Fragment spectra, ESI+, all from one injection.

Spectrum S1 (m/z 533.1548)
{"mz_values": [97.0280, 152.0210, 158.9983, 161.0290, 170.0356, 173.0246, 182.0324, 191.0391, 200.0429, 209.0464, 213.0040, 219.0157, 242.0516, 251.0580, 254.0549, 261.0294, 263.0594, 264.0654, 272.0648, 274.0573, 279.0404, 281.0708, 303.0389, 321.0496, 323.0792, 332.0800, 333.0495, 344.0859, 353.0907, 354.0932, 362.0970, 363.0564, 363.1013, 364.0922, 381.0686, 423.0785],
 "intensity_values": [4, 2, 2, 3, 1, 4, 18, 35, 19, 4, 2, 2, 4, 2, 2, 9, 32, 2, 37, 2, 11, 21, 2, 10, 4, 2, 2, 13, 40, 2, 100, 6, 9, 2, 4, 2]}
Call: Precursor loses C6H12O6 to 353.0907. Tentative formulas, best first: C20H29N4O11S+ 0.15. Eluted at 0.4 min.

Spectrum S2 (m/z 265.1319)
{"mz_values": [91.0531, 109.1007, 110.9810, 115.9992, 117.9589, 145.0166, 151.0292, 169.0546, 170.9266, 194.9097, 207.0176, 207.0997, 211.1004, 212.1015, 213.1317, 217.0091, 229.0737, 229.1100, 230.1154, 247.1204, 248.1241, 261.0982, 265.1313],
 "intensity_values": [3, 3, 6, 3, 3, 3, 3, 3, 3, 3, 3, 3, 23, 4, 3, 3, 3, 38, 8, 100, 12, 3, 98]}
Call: Precursor loses H2O to 247.1204, 2 H2O to 229.1100, 3 H2O to 211.1004. Tentative formulas, best first: C10H22N2O4P+ 0.11. Eluted at 6.1 min.

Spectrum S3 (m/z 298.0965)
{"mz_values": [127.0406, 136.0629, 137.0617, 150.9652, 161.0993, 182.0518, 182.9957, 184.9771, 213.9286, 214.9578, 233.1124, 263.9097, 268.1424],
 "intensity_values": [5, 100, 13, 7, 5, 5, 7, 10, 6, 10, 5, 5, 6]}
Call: [M+H]+ of C11H15N5O3S; a weak lead is 5'-methylthioadenosine, CSCC1OC(n2cnc3c(N)ncnc32)C(O)C1O or something close to it. Class: 5'-deoxyribonucleosides. This scan alone may not settle the call. Eluted at 1.0 min.
Structure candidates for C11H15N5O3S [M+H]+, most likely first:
  5'-methylthioadenosine, CSCC1OC(n2cnc3c(N)ncnc32)C(O)C1O, p=30%
  CSC1C(O)C(CO)OC1n1cnc2c(N)ncnc21, p=3%
  something else, p=67%
Peak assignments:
  m/z 184.9771 C4HN4O3S+ loss of C7H15N
  m/z 136.0629 C7H8N2O+•

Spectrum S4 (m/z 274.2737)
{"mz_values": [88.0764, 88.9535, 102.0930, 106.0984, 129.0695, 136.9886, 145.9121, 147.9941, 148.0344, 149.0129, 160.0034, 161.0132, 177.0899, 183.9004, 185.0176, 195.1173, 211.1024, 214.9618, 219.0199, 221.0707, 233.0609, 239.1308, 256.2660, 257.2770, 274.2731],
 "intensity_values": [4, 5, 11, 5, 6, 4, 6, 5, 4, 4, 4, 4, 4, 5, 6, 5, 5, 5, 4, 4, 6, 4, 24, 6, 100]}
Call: Tentative composition C16H36NO2+. Eluted at 5.3 min.

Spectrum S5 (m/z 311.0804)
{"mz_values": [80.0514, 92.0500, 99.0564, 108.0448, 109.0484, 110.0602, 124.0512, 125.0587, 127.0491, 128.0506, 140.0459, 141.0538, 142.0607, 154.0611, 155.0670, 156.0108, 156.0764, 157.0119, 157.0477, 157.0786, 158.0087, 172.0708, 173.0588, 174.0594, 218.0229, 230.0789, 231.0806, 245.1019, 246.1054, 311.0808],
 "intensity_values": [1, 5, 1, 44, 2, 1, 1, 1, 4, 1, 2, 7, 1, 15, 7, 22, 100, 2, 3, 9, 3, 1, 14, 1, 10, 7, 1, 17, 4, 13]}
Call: [M+H]+ of C12H14N4O4S, probably Sulfadimethoxine, COc1cc(NS(=O)(=O)c2ccc(N)cc2)nc(OC)n1. Class: Benzene and substituted derivatives. Eluted at 3.9 min.
Structure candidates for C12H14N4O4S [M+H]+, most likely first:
  Sulfadimethoxine, COc1cc(NS(=O)(=O)c2ccc(N)cc2)nc(OC)n1, p=78%
  sulphamoprine, COc1cc(OC)nc(NS(=O)(=O)c2ccc(N)cc2)n1, p=9%
  Sulfadoxine, COc1ncnc(NS(=O)(=O)c2ccc(N)cc2)c1OC, p=5%
  something else, p=8%
Peak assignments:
  m/z 311.0808 precursor
  m/z 245.1019 C12H13N4O2+ loss of H2O2S
  m/z 218.0229 C6H8N3O4S+ (*S(=O)(=O)Nc1cc(OC)nc(OC)n1)
  m/z 156.0764 C6H10N3O2+ (*Nc1cc(OC)nc(OC)n1)
  m/z 156.0108 C6H6NO2S+ (*S(=O)(=O)c1ccc(N)cc1)
  m/z 154.0611 C6H8N3O2+ (*Nc1cc(OC)nc(OC)n1)
  m/z 141.0538 C7H9O3+ loss of C5H6N4OS
  m/z 108.0448 C6H6NO+
  m/z 92.0500 C6H6N+ (*c1ccc(N)cc1)

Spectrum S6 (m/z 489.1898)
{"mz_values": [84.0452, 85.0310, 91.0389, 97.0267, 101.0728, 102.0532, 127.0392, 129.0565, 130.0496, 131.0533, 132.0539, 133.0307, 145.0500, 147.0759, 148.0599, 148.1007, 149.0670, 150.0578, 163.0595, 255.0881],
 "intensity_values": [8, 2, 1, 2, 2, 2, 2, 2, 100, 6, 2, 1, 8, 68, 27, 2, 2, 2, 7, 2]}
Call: Fragments with one fitting formula: 147.0759 C5H11N2O3+, 130.0496 C5H8NO3+, 84.0452 C4H6NO+. Eluted at 0.3 min.

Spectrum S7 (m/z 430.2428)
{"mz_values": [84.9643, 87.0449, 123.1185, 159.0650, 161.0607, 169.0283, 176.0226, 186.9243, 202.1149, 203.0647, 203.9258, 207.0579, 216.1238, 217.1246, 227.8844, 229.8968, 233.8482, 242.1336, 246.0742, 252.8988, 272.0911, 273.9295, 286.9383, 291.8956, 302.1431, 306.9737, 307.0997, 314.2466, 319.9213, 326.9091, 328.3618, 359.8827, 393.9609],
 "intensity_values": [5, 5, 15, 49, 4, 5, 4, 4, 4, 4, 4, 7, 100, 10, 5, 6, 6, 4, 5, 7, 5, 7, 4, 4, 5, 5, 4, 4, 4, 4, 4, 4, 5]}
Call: Tentative composition C21H36NO8+. Eluted at 3.4 min.
Peak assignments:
  m/z 216.1238 C10H18NO4+
  m/z 159.0650 C7H11O4+
  m/z 87.0449 C4H7O2+

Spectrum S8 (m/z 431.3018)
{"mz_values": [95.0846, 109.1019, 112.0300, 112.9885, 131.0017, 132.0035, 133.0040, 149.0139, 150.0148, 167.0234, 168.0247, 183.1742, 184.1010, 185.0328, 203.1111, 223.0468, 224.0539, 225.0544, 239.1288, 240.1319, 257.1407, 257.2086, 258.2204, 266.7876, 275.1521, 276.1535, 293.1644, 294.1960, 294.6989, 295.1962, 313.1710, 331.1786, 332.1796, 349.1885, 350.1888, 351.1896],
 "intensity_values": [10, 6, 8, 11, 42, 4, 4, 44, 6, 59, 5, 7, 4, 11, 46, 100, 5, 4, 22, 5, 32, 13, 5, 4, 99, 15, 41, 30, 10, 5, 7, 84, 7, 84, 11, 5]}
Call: Fragments with one fitting formula: 109.1019 C8H13+, 95.0846 C7H11+. Eluted at 6.5 min.

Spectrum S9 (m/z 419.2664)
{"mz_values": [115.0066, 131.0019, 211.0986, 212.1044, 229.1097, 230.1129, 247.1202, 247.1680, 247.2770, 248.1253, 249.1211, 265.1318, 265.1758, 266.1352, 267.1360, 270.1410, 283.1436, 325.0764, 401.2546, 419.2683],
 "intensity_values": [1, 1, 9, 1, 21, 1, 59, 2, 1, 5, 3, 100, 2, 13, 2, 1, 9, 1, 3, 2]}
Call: Tentative formulas, best first: C20H40N2O5P+ 0.12. Eluted at 6.1 min.

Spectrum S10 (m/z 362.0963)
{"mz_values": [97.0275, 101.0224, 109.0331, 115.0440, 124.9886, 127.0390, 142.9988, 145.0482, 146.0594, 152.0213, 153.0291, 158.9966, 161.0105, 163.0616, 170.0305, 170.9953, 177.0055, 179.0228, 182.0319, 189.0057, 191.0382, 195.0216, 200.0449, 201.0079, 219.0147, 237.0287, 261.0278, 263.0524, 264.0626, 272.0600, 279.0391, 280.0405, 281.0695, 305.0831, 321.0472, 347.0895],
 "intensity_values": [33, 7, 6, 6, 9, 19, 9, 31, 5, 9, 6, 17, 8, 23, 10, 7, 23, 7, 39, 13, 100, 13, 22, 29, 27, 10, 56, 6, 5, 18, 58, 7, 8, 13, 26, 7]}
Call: Precursor loses C6H12O6 to 182.0319. Fragments with one fitting formula: 153.0291 C6H5N2O3+, 127.0390 C6H7O3+, 101.0224 C4H5O3+. Eluted at 0.4 min.

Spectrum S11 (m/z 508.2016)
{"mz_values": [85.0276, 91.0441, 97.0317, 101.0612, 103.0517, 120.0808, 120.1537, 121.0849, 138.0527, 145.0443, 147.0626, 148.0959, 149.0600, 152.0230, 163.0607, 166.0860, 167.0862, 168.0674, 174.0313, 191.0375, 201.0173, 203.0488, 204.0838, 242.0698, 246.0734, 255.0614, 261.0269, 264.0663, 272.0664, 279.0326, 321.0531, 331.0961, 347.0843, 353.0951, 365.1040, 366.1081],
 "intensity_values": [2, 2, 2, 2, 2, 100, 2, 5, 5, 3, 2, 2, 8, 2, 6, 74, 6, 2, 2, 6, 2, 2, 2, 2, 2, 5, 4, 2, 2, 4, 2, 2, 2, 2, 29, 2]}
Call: Fragments with one fitting formula: 167.0862 C13H11+, 120.0808 C8H10N+. Eluted at 0.5 min.

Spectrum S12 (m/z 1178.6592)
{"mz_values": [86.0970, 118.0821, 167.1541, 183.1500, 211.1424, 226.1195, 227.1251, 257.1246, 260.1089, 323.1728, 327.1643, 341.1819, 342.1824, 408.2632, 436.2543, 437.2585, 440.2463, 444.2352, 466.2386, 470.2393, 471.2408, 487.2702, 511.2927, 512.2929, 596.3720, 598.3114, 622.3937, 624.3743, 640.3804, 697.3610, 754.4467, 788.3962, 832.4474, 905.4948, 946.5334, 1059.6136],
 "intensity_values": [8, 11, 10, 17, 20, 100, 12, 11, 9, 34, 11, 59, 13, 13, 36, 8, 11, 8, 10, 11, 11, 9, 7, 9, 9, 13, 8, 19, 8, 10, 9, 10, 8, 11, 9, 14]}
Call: Fragments with one fitting formula: 167.1541 C10H19N2+, 86.0970 C5H12N+. Eluted at 5.1 min.

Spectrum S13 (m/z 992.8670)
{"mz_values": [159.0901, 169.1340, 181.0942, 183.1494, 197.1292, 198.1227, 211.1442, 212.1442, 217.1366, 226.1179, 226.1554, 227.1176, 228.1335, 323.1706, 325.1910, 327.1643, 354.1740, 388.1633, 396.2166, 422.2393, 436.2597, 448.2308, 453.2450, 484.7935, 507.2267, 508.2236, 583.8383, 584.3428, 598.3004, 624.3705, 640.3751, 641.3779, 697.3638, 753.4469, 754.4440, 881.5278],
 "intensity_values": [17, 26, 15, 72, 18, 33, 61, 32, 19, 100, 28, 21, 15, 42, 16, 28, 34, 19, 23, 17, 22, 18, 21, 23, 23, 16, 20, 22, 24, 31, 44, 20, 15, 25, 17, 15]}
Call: Tentative composition C64H114NO6+. Some main peaks are unassigned, so the spectrum may be mixed. Eluted at 5.1 min.

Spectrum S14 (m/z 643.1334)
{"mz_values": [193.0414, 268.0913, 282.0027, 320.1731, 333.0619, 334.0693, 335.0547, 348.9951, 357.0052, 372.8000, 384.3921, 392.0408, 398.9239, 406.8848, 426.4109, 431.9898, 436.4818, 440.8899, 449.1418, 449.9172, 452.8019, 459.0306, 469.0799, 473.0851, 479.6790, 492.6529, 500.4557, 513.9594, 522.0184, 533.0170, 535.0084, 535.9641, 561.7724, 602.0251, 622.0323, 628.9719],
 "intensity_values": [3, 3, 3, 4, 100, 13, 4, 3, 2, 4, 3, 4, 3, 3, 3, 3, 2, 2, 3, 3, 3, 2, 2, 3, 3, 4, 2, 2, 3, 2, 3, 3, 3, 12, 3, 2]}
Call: Tentative composition C24H28N8NaO8S2+. Eluted at 3.9 min.

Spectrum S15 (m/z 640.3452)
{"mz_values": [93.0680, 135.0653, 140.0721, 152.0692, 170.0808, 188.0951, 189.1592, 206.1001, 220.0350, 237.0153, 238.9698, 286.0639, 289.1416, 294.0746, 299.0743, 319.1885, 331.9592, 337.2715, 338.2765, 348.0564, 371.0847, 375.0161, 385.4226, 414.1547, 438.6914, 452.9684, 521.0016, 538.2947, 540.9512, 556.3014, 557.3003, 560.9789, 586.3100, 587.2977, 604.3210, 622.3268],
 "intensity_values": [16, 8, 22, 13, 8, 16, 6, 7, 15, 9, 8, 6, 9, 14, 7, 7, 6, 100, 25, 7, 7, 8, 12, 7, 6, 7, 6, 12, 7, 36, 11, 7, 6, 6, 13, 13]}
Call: Tentative composition C29H55NO12P+. This scan alone may not settle the call. Eluted at 6.2 min.

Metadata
Organism or sample type: Homo sapiens
MS platform: maXis
Study design: Untargeted LC-MS/MS metabolomics of human breast milk samples from healthy donors, extracted with methanol-water and run in plates alongside solvent blanks. The deposit is a sample collection without an intervention or group comparison.
Method: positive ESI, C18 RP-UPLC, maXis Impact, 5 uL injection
Material: breast milk
Clinical group: healthy
Extract: methanol-water (4:1)
Tags: breast milk, GNPS, SEED CMI
